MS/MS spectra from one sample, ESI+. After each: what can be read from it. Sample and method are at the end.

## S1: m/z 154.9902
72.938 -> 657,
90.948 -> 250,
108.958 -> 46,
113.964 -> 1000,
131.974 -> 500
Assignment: Likely inorganic or metal-containing ion. Confidence 0.80. Eluted at 6.2 min.

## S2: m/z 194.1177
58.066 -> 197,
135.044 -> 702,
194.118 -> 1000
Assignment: [M]+ of C11H16NO2; best candidate, uncertain: (4-carboxyphenyl)methyl-trimethylazanium, C[N+](C)(C)Cc1ccc(C(=O)O)cc1. Confidence 0.58. Eluted at 6.6 min.
Ranked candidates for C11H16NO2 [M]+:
0.58 (4-carboxyphenyl)methyl-trimethylazanium, C[N+](C)(C)Cc1ccc(C(=O)O)cc1
0.06 (3-carboxyphenyl)methyl-trimethylazanium, C[N+](C)(C)Cc1cccc(C(=O)O)c1
0.36 something else
Annotated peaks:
194.118 = C11H16NO2+ precursor
135.044 = C8H7O2+ (C3H9N lost)
58.066 = C3H8N+

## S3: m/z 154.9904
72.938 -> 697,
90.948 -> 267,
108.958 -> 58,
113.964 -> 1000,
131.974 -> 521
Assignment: Likely inorganic or metal-containing ion. Confidence 0.80. Eluted at 6.8 min.

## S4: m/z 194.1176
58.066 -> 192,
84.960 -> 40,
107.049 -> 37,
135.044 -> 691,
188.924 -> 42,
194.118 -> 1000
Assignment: [M]+ of C11H16NO2; best candidate, uncertain: (4-carboxyphenyl)methyl-trimethylazanium, C[N+](C)(C)Cc1ccc(C(=O)O)cc1. Confidence 0.57. Eluted at 5.6 min.
Ranked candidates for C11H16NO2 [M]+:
0.57 (4-carboxyphenyl)methyl-trimethylazanium, C[N+](C)(C)Cc1ccc(C(=O)O)cc1
0.06 (3-carboxyphenyl)methyl-trimethylazanium, C[N+](C)(C)Cc1cccc(C(=O)O)c1
0.37 something else
Annotated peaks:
194.118 = C11H16NO2+ precursor
135.044 = C8H7O2+ (C3H9N lost)
107.049 = C7H7O+ (C4H9NO lost)
58.066 = C3H8N+

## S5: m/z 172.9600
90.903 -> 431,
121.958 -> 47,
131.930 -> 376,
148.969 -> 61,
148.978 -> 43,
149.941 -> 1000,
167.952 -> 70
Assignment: Likely inorganic or metal-containing ion. Confidence 0.80. Eluted at 6.8 min.

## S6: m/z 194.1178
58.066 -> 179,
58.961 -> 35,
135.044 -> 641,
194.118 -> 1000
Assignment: [M]+ of C11H16NO2; best candidate, uncertain: (4-carboxyphenyl)methyl-trimethylazanium, C[N+](C)(C)Cc1ccc(C(=O)O)cc1. Confidence 0.58. Eluted at 7.1 min.
Ranked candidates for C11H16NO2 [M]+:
0.58 (4-carboxyphenyl)methyl-trimethylazanium, C[N+](C)(C)Cc1ccc(C(=O)O)cc1
0.06 (3-carboxyphenyl)methyl-trimethylazanium, C[N+](C)(C)Cc1cccc(C(=O)O)c1
0.36 something else
Annotated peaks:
194.118 = C11H16NO2+ precursor
135.044 = C8H7O2+ (C3H9N lost)
58.066 = C3H8N+

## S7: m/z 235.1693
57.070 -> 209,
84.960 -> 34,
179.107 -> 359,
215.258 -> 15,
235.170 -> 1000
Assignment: Likely formula C15H22O2 ([M+H]+, ion C15H23O2+). Confidence 0.86. Eluted at 6.3 min.
Ranked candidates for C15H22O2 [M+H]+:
0.32 3,5-Ditert-butyl-4-hydroxybenzaldehyde, CC(C)(C)c1cc(C=O)cc(C(C)(C)C)c1O
0.06 butan-2-yl 4-tert-butylbenzoate, CCC(C)OC(=O)c1ccc(C(C)(C)C)cc1
0.05 3,5-Di-tert-butylsalicylaldehyde, CC(C)(C)c1cc(C=O)c(O)c(C(C)(C)C)c1
0.57 something else
Annotated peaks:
235.170 = C15H23O2+ precursor
179.107 = C11H15O2+ (C4H8 lost)
57.070 = C4H9+

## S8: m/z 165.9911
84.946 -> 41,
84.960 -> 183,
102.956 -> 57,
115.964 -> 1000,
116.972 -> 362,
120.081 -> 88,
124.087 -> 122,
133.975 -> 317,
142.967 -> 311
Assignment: Likely inorganic or metal-containing ion. Confidence 0.80. Eluted at 6.8 min.

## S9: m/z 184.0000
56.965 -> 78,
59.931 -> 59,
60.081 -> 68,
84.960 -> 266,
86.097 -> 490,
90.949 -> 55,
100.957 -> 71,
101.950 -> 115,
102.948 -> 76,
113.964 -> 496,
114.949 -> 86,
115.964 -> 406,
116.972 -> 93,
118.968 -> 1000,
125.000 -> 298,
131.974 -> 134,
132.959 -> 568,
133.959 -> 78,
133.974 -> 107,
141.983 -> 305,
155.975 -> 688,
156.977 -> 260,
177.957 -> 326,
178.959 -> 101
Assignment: Likely inorganic or metal-containing ion. Confidence 0.80. Eluted at 7.3 min.

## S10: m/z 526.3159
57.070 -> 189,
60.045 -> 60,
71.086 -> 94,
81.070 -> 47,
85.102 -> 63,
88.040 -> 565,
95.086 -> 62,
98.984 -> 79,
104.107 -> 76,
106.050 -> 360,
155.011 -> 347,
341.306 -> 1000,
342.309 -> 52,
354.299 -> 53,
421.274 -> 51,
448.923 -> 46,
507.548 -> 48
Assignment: Tentatively the lipid LPS 18:0 (C24H48NO9P, [M+H]+). Confidence 0.68. Eluted at 7.2 min.
Annotated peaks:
421.274 = C21H42O6P+
341.306 = C21H41O3+
155.011 = C3H8O5P+
106.050 = C3H8NO3+
104.107 = C5H14NO+
98.984 = H4O4P+
95.086 = C7H11+
88.040 = C3H6NO2+
85.102 = C6H13+
81.070 = C6H9+
71.086 = C5H11+
60.045 = C2H6NO+
57.070 = C4H9+

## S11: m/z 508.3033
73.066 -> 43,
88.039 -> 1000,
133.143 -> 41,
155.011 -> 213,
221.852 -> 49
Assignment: Tentative composition C24H47NO8P+. Confidence 0.78. Eluted at 6.9 min.
Annotated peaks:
155.011 = C3H8O5P+
88.039 = C3H6NO2+
73.066 = C4H9O+

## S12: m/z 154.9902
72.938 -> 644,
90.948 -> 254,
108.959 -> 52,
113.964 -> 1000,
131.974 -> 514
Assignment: Likely inorganic or metal-containing ion. Confidence 0.80. Eluted at 5.2 min.

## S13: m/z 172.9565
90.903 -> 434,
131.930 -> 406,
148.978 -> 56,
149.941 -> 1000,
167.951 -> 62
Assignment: Likely inorganic or metal-containing ion. Confidence 0.80. Eluted at 5.3 min.

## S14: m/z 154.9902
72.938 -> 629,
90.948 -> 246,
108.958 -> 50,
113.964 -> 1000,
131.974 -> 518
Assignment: Likely inorganic or metal-containing ion. Confidence 0.80. Eluted at 5.7 min.

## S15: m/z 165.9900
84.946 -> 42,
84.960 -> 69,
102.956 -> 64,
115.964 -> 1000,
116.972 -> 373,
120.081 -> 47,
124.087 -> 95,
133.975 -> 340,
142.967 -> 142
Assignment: Likely inorganic or metal-containing ion. Confidence 0.80. Eluted at 7.4 min.

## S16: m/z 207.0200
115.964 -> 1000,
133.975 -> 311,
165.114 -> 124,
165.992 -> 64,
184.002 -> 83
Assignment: Likely inorganic or metal-containing ion. This scan alone may not settle the call. Confidence 0.78. Eluted at 7.2 min.

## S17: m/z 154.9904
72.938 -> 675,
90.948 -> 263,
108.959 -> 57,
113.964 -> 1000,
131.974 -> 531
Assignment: Likely inorganic or metal-containing ion. Confidence 0.80. Eluted at 7.3 min.

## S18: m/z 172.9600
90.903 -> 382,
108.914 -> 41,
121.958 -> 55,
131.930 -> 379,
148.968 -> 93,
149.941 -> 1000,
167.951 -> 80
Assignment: Likely inorganic or metal-containing ion. Confidence 0.80. Eluted at 7.5 min.

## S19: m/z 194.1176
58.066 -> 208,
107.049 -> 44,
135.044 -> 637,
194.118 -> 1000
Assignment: [M]+ of C11H16NO2; best candidate, uncertain: (4-carboxyphenyl)methyl-trimethylazanium, C[N+](C)(C)Cc1ccc(C(=O)O)cc1. Confidence 0.58. Eluted at 6.1 min.
Ranked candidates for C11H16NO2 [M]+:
0.58 (4-carboxyphenyl)methyl-trimethylazanium, C[N+](C)(C)Cc1ccc(C(=O)O)cc1
0.06 (3-carboxyphenyl)methyl-trimethylazanium, C[N+](C)(C)Cc1cccc(C(=O)O)c1
0.36 something else
Annotated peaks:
194.118 = C11H16NO2+ precursor
135.044 = C8H7O2+ (C3H9N lost)
107.049 = C7H7O+ (C4H9NO lost)
58.066 = C3H8N+

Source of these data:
MS platform: Q Exactive
Method: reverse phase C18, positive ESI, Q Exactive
Run type: blank
Data set: ABX 3D Mouse Plates 1-16
